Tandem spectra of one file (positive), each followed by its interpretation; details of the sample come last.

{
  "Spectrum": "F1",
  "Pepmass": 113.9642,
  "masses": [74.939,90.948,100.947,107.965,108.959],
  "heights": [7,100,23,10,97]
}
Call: Likely iron adduct ion: FeC2H4NO+. Estimated probability 0.96. Observed at 9.1 min.

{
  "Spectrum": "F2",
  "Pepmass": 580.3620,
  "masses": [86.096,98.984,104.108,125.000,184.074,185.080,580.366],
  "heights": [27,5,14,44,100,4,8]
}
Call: Ion C28H55NO9P+, likely [M+H]+ of C28H54NO9P; structure open. Likely class: Glycerophospholipids. This scan alone may not settle the call. Estimated probability 0.77. Observed at 8.7 min.
Fragment ions: 86.096: C5H12N+ | 98.984: H4O4P+ | 104.108: C5H14NO+ | 580.366: C28H55NO9P+ precursor

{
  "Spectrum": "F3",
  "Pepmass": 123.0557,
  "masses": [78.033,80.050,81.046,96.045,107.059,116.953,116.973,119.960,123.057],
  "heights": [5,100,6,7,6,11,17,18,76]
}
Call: Neutral losses: HNCO to 80.050. Formula candidates: C6H7N2O+ (score 0.65, explains 55%). The first would be C6H6N2O as [M+H]+. Under C6H7N2O+: fragment formulas: 96.045 C5H6NO+, 81.046 C4H5N2+, 80.050 C5H6N+, 78.033 C5H4N+. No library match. Observed at 8.9 min.

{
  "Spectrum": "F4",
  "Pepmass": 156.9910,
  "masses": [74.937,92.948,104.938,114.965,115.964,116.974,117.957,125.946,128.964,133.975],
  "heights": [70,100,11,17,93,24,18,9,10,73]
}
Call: Likely inorganic or metal-containing ion. Estimated probability 0.80. Observed at 8.9 min.

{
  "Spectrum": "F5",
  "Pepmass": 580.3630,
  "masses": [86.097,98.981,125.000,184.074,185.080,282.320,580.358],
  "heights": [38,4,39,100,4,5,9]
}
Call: Ion C28H55NO9P+, likely [M+H]+ of C28H54NO9P; structure open. Likely class: Glycerophospholipids. Estimated probability 0.91. Observed at 8.8 min.
Fragment ions: 86.097: C5H12N+ | 580.358: C28H55NO9P+ precursor

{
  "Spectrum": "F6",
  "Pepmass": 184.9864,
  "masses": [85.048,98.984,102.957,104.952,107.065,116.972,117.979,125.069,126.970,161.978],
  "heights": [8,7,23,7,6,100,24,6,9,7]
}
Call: Likely inorganic or metal-containing ion. Estimated probability 0.80. Observed at 8.8 min.

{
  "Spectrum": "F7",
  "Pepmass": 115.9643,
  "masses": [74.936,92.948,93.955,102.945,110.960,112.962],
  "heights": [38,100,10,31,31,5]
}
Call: Likely inorganic or metal-containing ion. Estimated probability 0.80. Observed at 8.8 min.

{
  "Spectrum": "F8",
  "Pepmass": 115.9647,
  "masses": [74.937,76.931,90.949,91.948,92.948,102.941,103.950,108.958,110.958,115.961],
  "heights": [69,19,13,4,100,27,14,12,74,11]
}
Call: Likely inorganic or metal-containing ion. Estimated probability 0.80. Observed at 9.1 min.

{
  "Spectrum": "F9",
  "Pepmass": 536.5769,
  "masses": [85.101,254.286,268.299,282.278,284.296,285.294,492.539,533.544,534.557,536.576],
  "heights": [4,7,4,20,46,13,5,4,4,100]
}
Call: Ion C36H74NO+, likely [M+H]+ of C36H73NO; structure open. Likely class: Fatty Acyls. Estimated probability 0.75. Observed at 8.6 min.
Fragment ions: 85.101: C6H13+ | 254.286: C17H36N+ | 268.299: C18H38N+ | 282.278: C18H36NO+ | 284.296: C18H38NO+ | 536.576: C36H74NO+ precursor
Candidates for C36H73NO [M+H]+, with the chance of each: 43% N-octadecyloctadecanamide, CCCCCCCCCCCCCCCCCCNC(=O)CCCCCCCCCCCCCCCCC | 5% 16-methyl-N-(16-methylheptadecyl)heptadecanamide, CC(C)CCCCCCCCCCCCCCCNC(=O)CCCCCCCCCCCCCCC(C)C | 52% other

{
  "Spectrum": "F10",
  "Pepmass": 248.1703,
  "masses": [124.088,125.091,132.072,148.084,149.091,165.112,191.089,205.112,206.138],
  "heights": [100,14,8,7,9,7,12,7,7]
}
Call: Tentative composition C12H19N6+. The selected precursor is its M+1 isotope peak. Estimated probability 0.89. Observed at 8.7 min.

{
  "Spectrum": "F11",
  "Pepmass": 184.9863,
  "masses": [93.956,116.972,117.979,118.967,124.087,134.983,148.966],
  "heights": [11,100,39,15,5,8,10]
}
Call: Likely inorganic or metal-containing ion. Estimated probability 0.80. Observed at 8.9 min.

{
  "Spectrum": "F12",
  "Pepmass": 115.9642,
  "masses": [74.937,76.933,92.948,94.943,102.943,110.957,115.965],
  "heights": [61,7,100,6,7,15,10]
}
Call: Likely inorganic or metal-containing ion. Estimated probability 0.80. Observed at 8.9 min.

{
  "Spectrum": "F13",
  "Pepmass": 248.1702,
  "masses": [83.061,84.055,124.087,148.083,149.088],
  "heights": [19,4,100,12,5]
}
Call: The ion is C12H19N6+. The selected precursor is its M+1 isotope peak. Estimated probability 0.97. Observed at 8.7 min.

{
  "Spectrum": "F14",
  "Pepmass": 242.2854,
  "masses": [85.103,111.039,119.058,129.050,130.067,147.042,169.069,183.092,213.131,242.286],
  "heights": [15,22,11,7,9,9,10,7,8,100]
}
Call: Tentative composition C16H36N+. This scan alone may not settle the call. Observed at 8.5 min.

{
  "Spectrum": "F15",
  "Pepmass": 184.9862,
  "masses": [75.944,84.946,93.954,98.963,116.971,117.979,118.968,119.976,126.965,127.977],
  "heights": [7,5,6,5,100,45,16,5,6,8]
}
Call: Likely inorganic or metal-containing ion. Estimated probability 0.80. Observed at 8.9 min.

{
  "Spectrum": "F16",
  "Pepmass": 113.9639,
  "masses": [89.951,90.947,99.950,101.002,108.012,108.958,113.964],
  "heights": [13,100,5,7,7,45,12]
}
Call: Likely inorganic or metal-containing ion. Estimated probability 0.80. Observed at 9.1 min.

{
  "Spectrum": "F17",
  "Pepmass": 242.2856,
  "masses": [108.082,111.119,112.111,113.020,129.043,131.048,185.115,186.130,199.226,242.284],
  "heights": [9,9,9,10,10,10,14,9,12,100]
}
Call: Tentative composition C16H36N+. This scan alone may not settle the call. Observed at 8.5 min.

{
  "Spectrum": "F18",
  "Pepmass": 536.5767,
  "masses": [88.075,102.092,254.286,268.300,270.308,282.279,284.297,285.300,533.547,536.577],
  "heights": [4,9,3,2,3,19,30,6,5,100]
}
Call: Ion C36H74NO+, likely [M+H]+ of C36H73NO; structure open. Likely class: Fatty Acyls. Estimated probability 0.75. Observed at 8.6 min.
Fragment ions: 88.075: C4H10NO+ | 102.092: C5H12NO+ | 254.286: C17H36N+ | 268.300: C18H38N+ | 282.279: C18H36NO+ | 284.297: C18H38NO+ | 536.577: C36H74NO+ precursor
Candidates for C36H73NO [M+H]+, with the chance of each: 38% N-octadecyloctadecanamide, CCCCCCCCCCCCCCCCCCNC(=O)CCCCCCCCCCCCCCCCC | 4% 16-methyl-N-(16-methylheptadecyl)heptadecanamide, CC(C)CCCCCCCCCCCCCCCNC(=O)CCCCCCCCCCCCCCC(C)C | 58% other

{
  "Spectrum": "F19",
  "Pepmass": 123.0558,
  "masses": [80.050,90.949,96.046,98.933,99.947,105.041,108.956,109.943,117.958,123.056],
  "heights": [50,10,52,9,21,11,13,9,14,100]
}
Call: The ion is C6H7N2O+. This scan alone may not settle the call. Observed at 9.0 min.

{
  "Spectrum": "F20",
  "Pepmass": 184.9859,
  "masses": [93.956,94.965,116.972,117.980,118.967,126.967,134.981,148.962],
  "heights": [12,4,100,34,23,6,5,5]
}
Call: Likely inorganic or metal-containing ion. Estimated probability 0.80. Observed at 8.9 min.

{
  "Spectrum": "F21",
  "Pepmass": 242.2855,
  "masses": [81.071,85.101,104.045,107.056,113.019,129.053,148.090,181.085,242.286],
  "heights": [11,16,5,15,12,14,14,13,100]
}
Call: Tentative composition C16H36N+. Observed at 8.7 min.

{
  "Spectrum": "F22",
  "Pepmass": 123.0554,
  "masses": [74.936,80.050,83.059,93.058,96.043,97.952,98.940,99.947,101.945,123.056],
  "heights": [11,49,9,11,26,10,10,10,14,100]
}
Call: Ion C6H7N2O+, likely [M+H]+ of C6H6N2O; structure open. Observed at 9.0 min.

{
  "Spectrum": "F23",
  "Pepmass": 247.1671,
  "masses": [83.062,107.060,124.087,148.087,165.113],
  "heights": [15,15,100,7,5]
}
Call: Tentative composition C12H19N6+. Estimated probability 0.74. Observed at 8.8 min.
Fragment ions: 107.060: C6H7N2+ (C6H12N4 lost) | 124.087: C6H10N3+ (C6H9N3 lost) | 148.087: C8H10N3+ (C4H9N3 lost) | 165.113: C8H13N4+ (C4H6N2 lost)

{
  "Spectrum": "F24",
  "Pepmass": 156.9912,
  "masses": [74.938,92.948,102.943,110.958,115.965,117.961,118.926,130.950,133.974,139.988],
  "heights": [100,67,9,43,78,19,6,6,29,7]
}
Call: Likely inorganic or metal-containing ion. Estimated probability 0.80. Observed at 8.9 min.

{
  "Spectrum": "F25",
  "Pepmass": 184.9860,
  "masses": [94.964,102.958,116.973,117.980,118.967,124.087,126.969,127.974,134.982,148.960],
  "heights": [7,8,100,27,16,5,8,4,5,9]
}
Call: Likely inorganic or metal-containing ion. Estimated probability 0.80. Observed at 8.8 min.

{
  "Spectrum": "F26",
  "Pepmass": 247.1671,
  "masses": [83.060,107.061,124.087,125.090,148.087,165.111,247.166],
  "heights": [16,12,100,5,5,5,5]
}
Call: Tentative composition C12H19N6+. Estimated probability 0.74. Observed at 8.8 min.
Fragment ions: 83.060: C4H7N2+ (C8H12N4 lost) | 107.061: C6H7N2+ (C6H12N4 lost) | 124.087: C6H10N3+ (C6H9N3 lost) | 148.087: C8H10N3+ (C4H9N3 lost) | 247.166: C12H19N6+ precursor

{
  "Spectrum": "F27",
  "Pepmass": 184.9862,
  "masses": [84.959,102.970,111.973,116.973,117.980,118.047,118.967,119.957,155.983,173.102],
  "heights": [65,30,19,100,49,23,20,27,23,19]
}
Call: Likely inorganic or metal-containing ion. This scan alone may not settle the call. Estimated probability 0.74. Observed at 9.1 min.

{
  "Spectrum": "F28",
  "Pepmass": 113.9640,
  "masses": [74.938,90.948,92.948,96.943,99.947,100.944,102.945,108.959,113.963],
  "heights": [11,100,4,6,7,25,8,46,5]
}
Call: Likely iron adduct ion: FeC2H4NO+. Estimated probability 0.96. Observed at 9.2 min.

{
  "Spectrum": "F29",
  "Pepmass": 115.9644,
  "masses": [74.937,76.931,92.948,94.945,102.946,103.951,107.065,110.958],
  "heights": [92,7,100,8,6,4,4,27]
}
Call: Likely inorganic or metal-containing ion. Estimated probability 0.80. Observed at 8.8 min.

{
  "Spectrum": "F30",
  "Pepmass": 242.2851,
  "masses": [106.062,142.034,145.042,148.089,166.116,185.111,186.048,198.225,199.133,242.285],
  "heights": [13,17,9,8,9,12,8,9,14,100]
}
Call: Tentative composition C16H36N+. This scan alone may not settle the call. Observed at 8.6 min.

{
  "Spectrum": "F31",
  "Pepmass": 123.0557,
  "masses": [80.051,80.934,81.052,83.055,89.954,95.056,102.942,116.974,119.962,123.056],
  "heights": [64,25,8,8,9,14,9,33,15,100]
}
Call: Ion C6H7N2O+, likely [M+H]+ of C6H6N2O; structure open. Observed at 8.9 min.

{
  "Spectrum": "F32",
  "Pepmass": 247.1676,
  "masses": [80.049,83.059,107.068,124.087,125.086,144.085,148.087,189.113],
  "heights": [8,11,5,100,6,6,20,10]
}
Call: The ion is C12H19N6+. This scan alone may not settle the call. Estimated probability 0.92. Observed at 8.8 min.
Fragment ions: 80.049: C5H6N+ (C7H13N5 lost) | 124.087: C6H10N3+ (C6H9N3 lost) | 148.087: C8H10N3+ (C4H9N3 lost) | 189.113: C10H13N4+ (C2H6N2 lost)

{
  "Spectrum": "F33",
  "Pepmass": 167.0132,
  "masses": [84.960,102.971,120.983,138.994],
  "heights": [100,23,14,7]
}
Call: Likely inorganic or metal-containing ion. Estimated probability 0.80. Observed at 9.2 min.

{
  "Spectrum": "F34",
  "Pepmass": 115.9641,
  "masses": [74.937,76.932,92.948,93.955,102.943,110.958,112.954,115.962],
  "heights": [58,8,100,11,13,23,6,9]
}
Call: Likely inorganic or metal-containing ion. Estimated probability 0.80. Observed at 8.9 min.

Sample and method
Species: Mus musculus
Instrument: maXis
Preparation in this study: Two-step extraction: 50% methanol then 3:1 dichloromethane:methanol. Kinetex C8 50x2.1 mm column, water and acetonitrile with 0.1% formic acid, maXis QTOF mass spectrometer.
Health: uninfected control
Material: heart tissue
Title: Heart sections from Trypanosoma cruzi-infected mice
